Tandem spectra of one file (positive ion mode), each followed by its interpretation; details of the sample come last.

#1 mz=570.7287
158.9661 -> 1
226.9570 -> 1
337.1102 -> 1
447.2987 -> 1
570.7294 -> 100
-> Reads as inorganic or metal-containing ion. It comes off at 10.0 min.

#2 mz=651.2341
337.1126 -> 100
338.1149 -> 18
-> Tentative formulas, best first: C31H39O15+ (score 0.09, explains 66%). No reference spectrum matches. It comes off at 9.0 min.

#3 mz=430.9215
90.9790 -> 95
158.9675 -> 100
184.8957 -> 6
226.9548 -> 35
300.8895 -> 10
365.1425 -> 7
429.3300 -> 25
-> Reads as inorganic or metal-containing ion. It comes off at 9.6 min.

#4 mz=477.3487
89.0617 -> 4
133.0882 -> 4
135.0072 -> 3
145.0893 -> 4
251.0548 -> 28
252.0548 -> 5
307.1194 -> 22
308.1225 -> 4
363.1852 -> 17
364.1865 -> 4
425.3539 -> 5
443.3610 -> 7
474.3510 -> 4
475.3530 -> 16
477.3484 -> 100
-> Neutral losses: H2S to 443.3610. Small ions: 89.0617 C4H9O2+. No formula scored well. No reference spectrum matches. It comes off at 8.1 min.

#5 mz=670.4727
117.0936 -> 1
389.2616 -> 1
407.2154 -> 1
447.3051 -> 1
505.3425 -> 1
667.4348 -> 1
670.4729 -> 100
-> Ion formula probably C35H70NNaO7P+. This ion alone may not settle the call. It comes off at 8.8 min.

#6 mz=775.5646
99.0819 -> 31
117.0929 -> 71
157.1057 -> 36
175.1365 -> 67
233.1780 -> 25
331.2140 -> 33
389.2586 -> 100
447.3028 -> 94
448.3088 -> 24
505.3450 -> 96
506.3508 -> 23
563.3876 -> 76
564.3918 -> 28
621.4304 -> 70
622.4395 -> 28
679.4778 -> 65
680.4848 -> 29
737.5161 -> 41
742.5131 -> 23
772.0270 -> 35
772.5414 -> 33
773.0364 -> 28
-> Small ions: 117.0929 C6H13O2+. No formula scored well. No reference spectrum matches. It comes off at 9.6 min.

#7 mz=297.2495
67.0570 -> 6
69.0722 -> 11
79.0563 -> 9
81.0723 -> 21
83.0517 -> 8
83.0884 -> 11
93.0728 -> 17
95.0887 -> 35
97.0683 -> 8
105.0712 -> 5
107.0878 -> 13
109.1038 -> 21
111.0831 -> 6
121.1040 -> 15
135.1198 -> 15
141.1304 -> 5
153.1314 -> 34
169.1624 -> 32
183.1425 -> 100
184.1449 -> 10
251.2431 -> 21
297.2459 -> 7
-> Neutral losses: CH2O2 to 251.2431. Small ions: 79.0563 C6H7+. No formula scored well. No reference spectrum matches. It comes off at 7.1 min.

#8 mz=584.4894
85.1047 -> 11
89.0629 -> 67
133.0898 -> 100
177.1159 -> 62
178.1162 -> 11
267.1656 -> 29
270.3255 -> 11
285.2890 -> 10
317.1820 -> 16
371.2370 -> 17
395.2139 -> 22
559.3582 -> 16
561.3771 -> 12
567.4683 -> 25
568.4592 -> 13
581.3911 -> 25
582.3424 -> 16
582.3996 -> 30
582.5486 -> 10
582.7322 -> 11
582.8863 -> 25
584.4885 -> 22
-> Ion formula probably C34H66NO6+. It comes off at 8.0 min.

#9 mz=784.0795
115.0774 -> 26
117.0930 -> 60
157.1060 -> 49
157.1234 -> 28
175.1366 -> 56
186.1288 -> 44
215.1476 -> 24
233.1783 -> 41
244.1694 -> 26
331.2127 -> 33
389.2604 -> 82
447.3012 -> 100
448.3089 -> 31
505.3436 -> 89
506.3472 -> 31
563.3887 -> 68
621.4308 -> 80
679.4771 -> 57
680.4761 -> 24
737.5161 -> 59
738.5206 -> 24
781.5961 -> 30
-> Small ions: 117.0930 C6H13O2+, 115.0774 C6H11O2+. No formula scored well. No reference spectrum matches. It comes off at 9.6 min.

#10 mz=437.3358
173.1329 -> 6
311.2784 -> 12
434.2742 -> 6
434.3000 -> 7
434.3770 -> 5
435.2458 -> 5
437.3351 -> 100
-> Ion formula probably C28H46NaO2+. This ion alone may not settle the call. It comes off at 8.6 min.

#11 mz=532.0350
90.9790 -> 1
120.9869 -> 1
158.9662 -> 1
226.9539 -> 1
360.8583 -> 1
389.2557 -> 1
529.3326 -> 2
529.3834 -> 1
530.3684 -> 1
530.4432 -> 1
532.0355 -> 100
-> Reads as inorganic or metal-containing ion. This scan alone may not settle the call. It comes off at 9.6 min.

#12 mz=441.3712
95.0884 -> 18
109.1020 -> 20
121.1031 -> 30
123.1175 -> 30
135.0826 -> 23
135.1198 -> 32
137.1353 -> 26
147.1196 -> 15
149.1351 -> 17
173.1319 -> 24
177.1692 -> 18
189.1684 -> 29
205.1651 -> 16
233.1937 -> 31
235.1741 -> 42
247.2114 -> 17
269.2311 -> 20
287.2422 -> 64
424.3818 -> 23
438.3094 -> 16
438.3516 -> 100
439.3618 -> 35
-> Small ions: 121.1031 C9H13+, 109.1020 C8H13+. No formula scored well. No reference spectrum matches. It comes off at 8.9 min.

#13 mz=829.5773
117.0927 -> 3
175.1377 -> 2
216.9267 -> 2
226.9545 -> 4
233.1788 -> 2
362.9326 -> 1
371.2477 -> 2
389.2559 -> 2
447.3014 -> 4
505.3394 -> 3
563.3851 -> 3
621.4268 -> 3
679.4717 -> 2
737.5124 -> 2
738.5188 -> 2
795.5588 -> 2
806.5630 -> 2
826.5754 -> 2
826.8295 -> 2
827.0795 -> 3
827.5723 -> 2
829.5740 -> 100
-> Neutral losses: C3H9NO2 to 738.5188. No formula scored well. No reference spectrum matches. It comes off at 10.1 min.

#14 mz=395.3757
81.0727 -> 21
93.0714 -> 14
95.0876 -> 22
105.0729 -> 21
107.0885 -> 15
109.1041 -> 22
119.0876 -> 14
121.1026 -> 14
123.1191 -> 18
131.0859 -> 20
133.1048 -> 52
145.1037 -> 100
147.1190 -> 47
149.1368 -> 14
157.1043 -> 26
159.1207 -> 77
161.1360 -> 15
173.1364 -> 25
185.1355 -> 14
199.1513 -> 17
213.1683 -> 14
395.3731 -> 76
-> Small ions: 121.1026 C9H13+, 95.0876 C7H11+, 93.0714 C7H9+. No formula scored well. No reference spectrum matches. It comes off at 9.2 min.

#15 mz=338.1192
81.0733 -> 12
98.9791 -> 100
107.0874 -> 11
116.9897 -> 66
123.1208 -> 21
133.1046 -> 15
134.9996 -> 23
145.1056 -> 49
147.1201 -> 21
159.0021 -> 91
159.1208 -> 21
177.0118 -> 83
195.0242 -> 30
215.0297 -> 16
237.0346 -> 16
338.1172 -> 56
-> Small ions: 107.0874 C8H11+. Tentative formulas, best first: C15H20N3O4S+ (score 0.12, explains 86%). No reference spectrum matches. It comes off at 7.7 min.

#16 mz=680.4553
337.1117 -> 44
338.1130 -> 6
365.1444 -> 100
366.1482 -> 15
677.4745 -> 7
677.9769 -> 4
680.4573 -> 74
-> Tentative formulas, best first: C34H67NO10P+ (score 0.10, explains 76%). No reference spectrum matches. It comes off at 9.2 min.

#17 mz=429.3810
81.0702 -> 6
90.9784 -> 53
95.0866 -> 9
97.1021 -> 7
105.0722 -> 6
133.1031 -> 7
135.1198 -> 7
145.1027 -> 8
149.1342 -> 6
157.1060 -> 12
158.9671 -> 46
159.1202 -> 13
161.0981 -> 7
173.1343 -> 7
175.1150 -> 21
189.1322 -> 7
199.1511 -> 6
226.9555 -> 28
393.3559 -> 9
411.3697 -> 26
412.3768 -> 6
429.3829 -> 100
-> Neutral losses: H2O to 411.3697. Small ions: 149.1342 C11H17+, 97.1021 C7H13+, 95.0866 C7H11+. No formula scored well. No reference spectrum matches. It comes off at 9.5 min.

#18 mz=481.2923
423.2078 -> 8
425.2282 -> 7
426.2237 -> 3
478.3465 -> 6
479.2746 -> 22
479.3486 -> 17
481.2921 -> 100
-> Ion formula probably C32H37N2O2+. It comes off at 8.2 min.

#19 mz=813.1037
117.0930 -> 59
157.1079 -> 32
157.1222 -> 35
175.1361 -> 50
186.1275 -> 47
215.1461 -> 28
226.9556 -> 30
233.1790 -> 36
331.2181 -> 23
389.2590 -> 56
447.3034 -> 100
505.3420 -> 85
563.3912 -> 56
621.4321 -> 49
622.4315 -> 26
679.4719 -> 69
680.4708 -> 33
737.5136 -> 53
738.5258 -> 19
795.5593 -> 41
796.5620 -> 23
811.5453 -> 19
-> Small ions: 117.0930 C6H13O2+. No formula scored well. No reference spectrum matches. It comes off at 9.8 min.

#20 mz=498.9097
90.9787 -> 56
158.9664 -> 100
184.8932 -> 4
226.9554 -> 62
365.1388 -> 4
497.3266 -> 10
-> Reads as inorganic or metal-containing ion. It comes off at 10.2 min.

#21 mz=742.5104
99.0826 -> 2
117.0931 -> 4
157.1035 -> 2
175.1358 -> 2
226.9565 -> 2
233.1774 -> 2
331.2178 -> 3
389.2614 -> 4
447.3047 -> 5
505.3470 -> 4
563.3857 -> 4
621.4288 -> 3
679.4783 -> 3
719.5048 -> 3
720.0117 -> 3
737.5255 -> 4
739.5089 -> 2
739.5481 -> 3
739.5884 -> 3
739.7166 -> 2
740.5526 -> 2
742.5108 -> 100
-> Small ions: 117.0931 C6H13O2+. No formula scored well. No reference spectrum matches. It comes off at 9.5 min.

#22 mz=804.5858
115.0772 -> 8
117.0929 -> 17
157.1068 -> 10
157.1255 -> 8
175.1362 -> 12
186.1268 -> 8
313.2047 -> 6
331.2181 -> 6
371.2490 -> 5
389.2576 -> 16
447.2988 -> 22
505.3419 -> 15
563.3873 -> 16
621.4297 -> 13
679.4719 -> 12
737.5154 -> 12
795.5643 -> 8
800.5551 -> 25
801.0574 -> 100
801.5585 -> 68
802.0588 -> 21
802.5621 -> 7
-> Small ions: 117.0929 C6H13O2+, 115.0772 C6H11O2+. No formula scored well. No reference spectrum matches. It comes off at 9.9 min.

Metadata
Organism or sample type: Homo sapiens
MS platform: impact
Study design: Fecal metabolomics of children and adolescents with type 1 diabetes compared with healthy controls. Stool extracts were analysed by untargeted LC-MS/MS, with solvent, resuspension and no-injection blanks and standard mixes as controls.
Material: feces
Clinical group: type 1 diabetes
Method: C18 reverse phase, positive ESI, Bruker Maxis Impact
Extract: methanol-water (1:1)
Dataset: SEED Grants - - Fecal
